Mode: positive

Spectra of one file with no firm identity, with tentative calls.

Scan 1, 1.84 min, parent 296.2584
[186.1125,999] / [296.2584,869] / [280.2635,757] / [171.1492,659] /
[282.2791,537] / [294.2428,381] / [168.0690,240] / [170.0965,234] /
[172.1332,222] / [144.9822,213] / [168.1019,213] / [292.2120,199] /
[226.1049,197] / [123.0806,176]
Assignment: Best ion formula, uncertain: C18H34NO2+. Some main peaks are unassigned, so the spectrum may be mixed.

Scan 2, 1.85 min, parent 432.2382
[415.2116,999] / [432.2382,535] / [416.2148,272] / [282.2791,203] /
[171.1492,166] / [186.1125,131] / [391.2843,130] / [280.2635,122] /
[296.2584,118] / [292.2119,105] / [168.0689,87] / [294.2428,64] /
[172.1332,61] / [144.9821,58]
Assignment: Best ion formula, uncertain: C24H34NO6+.
Assigned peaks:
172.1332: C9H18NO2+
186.1125: C9H16NO3+
415.2116: C24H31O6+ loss of NH3
432.2382: precursor

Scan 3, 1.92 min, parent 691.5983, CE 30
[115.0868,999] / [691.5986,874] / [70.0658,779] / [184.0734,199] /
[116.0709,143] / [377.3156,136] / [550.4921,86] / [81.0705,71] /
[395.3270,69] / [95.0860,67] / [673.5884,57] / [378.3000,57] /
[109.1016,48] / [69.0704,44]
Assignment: [M+H]+ of C42H78N2O5; a weak lead is CCCCCC=CCC=CCCCCCCCCCC(=O)OC(CCCCCCCC)CCCCCCCC(=O)NC(CCCN)C(=O)O or something close to it.
Assigned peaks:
69.0704: C5H9+
70.0658: C4H8N+
81.0705: C6H9+
95.0860: C7H11+
109.1016: C8H13+
115.0868: C5H11N2O+
116.0709: C5H10NO2+
184.0734: C9H12O4+•
395.3270: C23H43N2O3+
673.5884: C42H77N2O4+ loss of H2O
691.5986: precursor

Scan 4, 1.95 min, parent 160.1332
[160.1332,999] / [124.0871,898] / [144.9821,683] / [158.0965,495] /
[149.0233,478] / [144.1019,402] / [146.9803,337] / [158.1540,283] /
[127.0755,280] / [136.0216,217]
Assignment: Best ion formula, uncertain: C8H18NO2+. Some main peaks are unassigned, so the spectrum may be mixed.

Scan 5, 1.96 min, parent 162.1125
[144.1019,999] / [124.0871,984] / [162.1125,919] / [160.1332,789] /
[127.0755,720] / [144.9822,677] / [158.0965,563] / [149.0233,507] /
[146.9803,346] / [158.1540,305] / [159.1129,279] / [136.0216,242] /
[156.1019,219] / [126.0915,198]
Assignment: Ion formula C7H16NO3+; adduct and structure open. Some main peaks are unassigned, so the spectrum may be mixed.

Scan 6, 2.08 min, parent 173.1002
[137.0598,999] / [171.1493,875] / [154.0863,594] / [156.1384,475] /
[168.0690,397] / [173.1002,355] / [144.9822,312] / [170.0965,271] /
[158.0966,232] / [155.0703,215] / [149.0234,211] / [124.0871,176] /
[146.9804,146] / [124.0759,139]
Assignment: Ion formula C8H14NO3+; adduct and structure open. What was isolated is the M+1 isotope of that ion.

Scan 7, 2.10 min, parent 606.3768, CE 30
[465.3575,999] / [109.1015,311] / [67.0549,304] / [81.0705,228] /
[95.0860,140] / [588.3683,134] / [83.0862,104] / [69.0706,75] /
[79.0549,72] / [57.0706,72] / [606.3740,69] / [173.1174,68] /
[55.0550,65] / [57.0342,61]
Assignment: Best ion formula, uncertain: C30H57NO9P+.
Assigned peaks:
55.0550: C4H7+
57.0342: C3H5O+
57.0706: C4H9+
67.0549: C5H7+
69.0706: C5H9+
79.0549: C6H7+
81.0705: C6H9+
83.0862: C6H11+
95.0860: C7H11+
109.1015: C8H13+
173.1174: C9H17O3+
465.3575: C28H49O5+
588.3683: C30H55NO8P+ loss of H2O
606.3740: precursor

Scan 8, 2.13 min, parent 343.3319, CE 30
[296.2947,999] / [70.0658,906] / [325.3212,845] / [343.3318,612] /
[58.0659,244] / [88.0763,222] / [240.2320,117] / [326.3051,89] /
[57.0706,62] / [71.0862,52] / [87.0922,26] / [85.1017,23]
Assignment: C20H43N2O2+; most likely C20H42N2O2 as [M+H]+. No structure assigned.
Assigned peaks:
57.0706: C4H9+
58.0659: C3H8N+
70.0658: C4H8N+
71.0862: C5H11+
88.0763: C4H10NO+
240.2320: C15H30NO+
296.2947: C19H38NO+ loss of CH5NO
325.3212: C20H41N2O+ loss of H2O
343.3318: precursor

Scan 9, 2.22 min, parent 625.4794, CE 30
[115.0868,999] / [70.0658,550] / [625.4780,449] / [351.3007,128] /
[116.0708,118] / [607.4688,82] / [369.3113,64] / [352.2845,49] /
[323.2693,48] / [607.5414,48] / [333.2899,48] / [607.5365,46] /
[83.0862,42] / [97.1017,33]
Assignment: C35H65N2O7+; most likely C35H64N2O7 as [M+H]+. No structure assigned. Likely class: Carboxylic acids and derivatives.
Assigned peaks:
70.0658: C4H8N+
83.0862: C6H11+
115.0868: C5H11N2O+
116.0708: C5H10NO2+
323.2693: C19H35N2O2+
333.2899: C21H37N2O+
351.3007: C21H39N2O2+
352.2845: C21H38NO3+
369.3113: C21H41N2O3+
607.4688: C35H63N2O6+ loss of H2O
625.4780: precursor

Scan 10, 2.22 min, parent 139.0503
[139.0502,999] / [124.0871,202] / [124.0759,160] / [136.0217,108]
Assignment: Best ion formula, uncertain: C6H7N2O2+.

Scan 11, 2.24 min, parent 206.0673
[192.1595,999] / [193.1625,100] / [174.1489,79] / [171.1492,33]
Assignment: Ion formula C8H8N5O2+; adduct and structure open. A better scan would help confirm this. Some main peaks are unassigned, so the spectrum may be mixed.

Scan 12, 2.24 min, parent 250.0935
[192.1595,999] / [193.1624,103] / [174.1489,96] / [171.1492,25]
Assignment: Ion formula C10H12N5O3+; adduct and structure open. A better scan would help confirm this. Some main peaks are unassigned, so the spectrum may be mixed.

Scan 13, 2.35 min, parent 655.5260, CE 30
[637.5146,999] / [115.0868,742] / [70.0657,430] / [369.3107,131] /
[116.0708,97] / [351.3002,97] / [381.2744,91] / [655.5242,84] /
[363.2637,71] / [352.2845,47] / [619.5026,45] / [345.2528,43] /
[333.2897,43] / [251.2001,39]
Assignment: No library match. No formula scored well. Small ions: 116.0708 C5H10NO2+, 115.0868 C5H11N2O+, 70.0657 C4H8N+. Possible markers: 70.0657 (proline immonium).

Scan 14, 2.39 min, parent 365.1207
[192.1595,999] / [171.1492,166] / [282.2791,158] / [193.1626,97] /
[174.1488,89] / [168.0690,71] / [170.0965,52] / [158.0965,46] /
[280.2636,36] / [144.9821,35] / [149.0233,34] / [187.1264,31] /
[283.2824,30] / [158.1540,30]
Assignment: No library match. No formula scored well. Small ions: 174.1488 C9H20NO2+, 171.1492 C9H19N2O+, 170.0965 C12H12N+.

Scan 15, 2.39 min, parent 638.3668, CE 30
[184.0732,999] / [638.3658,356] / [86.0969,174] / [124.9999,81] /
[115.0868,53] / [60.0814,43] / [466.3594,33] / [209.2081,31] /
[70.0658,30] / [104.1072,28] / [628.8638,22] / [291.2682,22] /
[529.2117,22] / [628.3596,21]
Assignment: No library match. No formula scored well. Small ions: 115.0868 C5H11N2O+, 86.0969 C5H12N+.

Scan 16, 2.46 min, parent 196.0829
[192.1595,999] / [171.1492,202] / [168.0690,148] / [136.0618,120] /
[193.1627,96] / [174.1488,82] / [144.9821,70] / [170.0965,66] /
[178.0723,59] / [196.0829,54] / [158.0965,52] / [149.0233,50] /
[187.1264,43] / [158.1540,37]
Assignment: Ion formula C7H10N5O2+; adduct and structure open. A better scan would help confirm this. Some main peaks are unassigned, so the spectrum may be mixed.

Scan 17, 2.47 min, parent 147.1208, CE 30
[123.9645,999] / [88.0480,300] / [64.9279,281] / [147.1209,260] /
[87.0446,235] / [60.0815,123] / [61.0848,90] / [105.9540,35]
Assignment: Ion formula C7H16NO2+; adduct and structure open. What was isolated is the M+1 isotope of that ion.

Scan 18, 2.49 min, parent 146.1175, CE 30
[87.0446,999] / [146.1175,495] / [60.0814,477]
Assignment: Tentatively Deoxycarnitine, C[N+](C)(C)CCCC(=O)O (C7H16NO2, [M]+).
Candidates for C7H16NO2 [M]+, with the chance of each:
Deoxycarnitine, C[N+](C)(C)CCCC(=O)O 0.67
Acetylcholine, CC(=O)OCC[N+](C)(C)C 0.16
not listed 0.17
Assigned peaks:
60.0814: C3H10N+ loss of C4H6O2
87.0446: C4H7O2+ loss of C3H9N
146.1175: precursor

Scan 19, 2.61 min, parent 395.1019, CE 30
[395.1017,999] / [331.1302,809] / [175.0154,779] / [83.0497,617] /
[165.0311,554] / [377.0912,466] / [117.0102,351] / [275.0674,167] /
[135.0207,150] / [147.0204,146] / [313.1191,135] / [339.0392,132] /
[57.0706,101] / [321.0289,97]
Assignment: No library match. No formula scored well. Precursor loses H2O to 377.0912, C4H8 to 339.0392. Small ions: 83.0497 C5H7O+.

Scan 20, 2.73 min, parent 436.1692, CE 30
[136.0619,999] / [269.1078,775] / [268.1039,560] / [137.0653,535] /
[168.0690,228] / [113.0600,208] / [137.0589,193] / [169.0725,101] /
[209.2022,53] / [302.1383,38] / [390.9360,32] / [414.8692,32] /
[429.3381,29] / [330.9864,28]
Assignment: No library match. No formula scored well. Small ions: 136.0619 C5H6N5+, 113.0600 C6H9O2+. Possible markers: 136.0619 (protonated adenine).

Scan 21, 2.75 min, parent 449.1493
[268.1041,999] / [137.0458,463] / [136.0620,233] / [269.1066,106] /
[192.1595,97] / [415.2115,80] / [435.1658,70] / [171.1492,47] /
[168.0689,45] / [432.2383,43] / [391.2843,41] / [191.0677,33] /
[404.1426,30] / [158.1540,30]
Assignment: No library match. No formula scored well. Small ions: 137.0458 C5H5N4O+, 136.0620 C5H6N5+. Possible markers: 136.0620 (protonated adenine).

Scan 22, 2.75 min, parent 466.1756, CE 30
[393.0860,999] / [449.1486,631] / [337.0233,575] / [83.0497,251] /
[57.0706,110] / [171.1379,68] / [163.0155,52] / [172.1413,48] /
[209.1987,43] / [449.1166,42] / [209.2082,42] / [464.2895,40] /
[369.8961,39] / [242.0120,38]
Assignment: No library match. No formula scored well. Small ions: 171.1379 C10H19O2+, 83.0497 C5H7O+.

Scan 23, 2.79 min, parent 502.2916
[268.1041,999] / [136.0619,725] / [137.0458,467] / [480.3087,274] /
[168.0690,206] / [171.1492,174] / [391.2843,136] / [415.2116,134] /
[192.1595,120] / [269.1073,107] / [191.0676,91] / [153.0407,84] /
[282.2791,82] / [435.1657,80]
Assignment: Ion formula C23H46NNaO7P+; adduct and structure open. A better scan would help confirm this.

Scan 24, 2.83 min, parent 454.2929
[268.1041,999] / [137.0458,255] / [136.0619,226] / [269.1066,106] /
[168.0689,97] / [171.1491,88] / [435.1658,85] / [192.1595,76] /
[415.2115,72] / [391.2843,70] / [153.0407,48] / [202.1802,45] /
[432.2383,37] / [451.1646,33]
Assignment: Ion formula C21H45NO7P+; adduct and structure open. A better scan would help confirm this. Some main peaks are unassigned, so the spectrum may be mixed.

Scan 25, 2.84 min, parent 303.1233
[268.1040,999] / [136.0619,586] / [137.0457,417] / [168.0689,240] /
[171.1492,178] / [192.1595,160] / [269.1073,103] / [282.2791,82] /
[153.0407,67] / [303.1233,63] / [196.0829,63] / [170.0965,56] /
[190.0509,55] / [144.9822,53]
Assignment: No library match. No formula scored well. Small ions: 171.1492 C9H19N2O+, 170.0965 C12H12N+, 137.0457 C5H5N4O+, 136.0619 C5H6N5+. Possible markers: 136.0619 (protonated adenine).

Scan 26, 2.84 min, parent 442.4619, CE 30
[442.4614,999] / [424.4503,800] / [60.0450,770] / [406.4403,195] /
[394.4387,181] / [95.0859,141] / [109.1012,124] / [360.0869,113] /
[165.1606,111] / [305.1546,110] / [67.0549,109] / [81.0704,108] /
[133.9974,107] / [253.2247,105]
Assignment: Best ion formula, uncertain: C28H60NO2+.

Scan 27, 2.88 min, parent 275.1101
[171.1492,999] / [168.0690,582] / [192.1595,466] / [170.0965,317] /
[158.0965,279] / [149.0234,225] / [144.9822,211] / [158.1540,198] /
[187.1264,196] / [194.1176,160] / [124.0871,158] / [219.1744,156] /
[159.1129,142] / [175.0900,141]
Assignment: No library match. No formula scored well. Small ions: 159.1129 C7H15N2O2+, 124.0871 C6H10N3+.

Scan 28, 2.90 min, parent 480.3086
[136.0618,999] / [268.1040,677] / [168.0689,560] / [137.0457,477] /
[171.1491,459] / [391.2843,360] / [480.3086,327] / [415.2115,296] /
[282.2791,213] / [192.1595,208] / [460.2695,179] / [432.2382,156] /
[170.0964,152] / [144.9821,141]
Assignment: Ion formula C23H47NO7P+; adduct and structure open. A better scan would help confirm this.

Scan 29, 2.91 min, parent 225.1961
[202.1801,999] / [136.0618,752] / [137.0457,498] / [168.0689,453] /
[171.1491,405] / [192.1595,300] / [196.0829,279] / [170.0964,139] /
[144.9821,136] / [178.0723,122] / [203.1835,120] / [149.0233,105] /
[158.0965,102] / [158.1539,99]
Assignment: Ion formula C13H25N2O+; adduct and structure open. A better scan would help confirm this. Some main peaks are unassigned, so the spectrum may be mixed.
